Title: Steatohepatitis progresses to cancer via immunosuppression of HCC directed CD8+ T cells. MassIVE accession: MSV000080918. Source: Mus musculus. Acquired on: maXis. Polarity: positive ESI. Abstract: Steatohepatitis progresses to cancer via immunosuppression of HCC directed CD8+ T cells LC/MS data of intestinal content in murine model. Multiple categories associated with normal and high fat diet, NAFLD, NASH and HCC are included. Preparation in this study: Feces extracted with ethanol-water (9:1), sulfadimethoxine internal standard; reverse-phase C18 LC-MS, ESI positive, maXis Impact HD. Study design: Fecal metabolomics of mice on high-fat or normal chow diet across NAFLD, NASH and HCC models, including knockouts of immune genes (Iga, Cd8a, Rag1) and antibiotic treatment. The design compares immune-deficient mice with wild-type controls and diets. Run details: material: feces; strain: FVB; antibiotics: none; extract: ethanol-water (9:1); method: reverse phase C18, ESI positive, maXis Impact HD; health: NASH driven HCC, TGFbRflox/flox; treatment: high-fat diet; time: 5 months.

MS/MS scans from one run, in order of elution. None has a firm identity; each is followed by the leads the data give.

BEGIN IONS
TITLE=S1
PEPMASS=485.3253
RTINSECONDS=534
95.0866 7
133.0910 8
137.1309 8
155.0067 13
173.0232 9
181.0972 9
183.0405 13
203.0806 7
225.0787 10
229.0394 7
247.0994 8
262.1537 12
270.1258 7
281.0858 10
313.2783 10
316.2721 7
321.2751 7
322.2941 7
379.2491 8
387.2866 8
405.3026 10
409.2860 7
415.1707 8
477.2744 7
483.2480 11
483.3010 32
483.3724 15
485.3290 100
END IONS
Best ion formula, uncertain: C30H45O5+. This scan alone may not settle the call.

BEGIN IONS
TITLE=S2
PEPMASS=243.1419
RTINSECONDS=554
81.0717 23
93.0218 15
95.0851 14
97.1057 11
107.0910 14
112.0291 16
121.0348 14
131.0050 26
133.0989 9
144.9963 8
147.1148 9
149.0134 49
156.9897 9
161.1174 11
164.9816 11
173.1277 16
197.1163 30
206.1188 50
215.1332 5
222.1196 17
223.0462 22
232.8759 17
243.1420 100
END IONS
Small ions: 95.0851 C7H11+. Formula: undetermined. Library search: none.

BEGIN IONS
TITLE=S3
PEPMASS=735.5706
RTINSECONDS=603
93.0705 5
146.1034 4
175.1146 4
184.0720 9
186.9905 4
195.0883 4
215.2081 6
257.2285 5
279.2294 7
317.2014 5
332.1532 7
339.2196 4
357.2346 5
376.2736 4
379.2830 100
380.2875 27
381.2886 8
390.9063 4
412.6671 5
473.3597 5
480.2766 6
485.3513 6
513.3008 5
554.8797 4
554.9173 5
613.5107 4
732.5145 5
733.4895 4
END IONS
Best ion formula, uncertain: C42H80NaO8+. This scan alone may not settle the call.
Peaks:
m/z 473.3597 C28H50NaO4+
m/z 279.2294 C16H32NaO2+
m/z 93.0705 C7H9+

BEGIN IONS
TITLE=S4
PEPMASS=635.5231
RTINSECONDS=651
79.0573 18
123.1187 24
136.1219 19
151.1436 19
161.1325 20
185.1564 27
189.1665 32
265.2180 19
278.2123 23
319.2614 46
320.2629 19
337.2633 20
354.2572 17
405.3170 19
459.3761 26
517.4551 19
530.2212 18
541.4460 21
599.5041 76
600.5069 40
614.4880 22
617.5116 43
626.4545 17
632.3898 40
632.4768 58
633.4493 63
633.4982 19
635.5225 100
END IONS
Ion formula C39H71O6+; adduct and structure open. Some main peaks are unassigned, so the spectrum may be mixed.

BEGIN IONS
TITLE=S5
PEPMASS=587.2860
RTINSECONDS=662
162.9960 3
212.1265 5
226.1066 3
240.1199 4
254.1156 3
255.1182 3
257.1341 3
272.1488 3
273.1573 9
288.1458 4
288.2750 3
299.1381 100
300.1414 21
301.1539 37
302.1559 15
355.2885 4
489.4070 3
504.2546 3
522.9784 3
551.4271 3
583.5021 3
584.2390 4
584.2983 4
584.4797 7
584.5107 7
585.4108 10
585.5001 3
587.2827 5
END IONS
Best ion formula, uncertain: C33H39N4O6+.
Peaks:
m/z 587.2827 C33H39N4O6+ (precursor)
m/z 301.1539 C17H21N2O3+
m/z 299.1381 C17H19N2O3+
Structure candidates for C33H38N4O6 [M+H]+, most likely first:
0.42 C=CC1=C(C)C(=O)NC1=Cc1[nH]c(Cc2[nH]c(CC3=NC(=O)C(CC)=C3C)c(C)c2CCC(=O)O)c(CCC(=O)O)c1C
0.58 not listed

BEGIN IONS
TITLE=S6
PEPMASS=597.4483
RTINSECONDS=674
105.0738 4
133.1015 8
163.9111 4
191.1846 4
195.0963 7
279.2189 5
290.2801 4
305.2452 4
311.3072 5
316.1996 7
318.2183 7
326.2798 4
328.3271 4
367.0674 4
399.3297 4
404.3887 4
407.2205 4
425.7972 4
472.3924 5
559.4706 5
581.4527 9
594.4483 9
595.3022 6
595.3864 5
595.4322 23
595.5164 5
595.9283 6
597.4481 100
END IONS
Best ion formula, uncertain: C38H61O5+. This scan alone may not settle the call.

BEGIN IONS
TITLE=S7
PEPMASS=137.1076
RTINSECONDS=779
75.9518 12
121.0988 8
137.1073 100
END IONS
Best ion formula, uncertain: C8H13N2+. Possibly formed in the source.

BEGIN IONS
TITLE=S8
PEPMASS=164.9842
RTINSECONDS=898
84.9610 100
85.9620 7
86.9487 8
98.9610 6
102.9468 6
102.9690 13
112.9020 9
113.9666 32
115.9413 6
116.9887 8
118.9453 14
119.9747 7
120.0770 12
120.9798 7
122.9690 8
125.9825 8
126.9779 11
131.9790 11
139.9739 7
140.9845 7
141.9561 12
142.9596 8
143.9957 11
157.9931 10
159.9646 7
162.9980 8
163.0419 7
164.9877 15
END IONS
Likely inorganic or metal-containing ion.

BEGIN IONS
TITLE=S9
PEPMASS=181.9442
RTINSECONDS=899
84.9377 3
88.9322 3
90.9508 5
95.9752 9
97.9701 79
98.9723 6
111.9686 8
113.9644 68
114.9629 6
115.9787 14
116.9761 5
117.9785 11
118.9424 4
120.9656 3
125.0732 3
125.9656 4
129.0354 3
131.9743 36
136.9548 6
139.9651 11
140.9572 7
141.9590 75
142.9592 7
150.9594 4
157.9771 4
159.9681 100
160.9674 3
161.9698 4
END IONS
Likely inorganic or metal-containing ion.
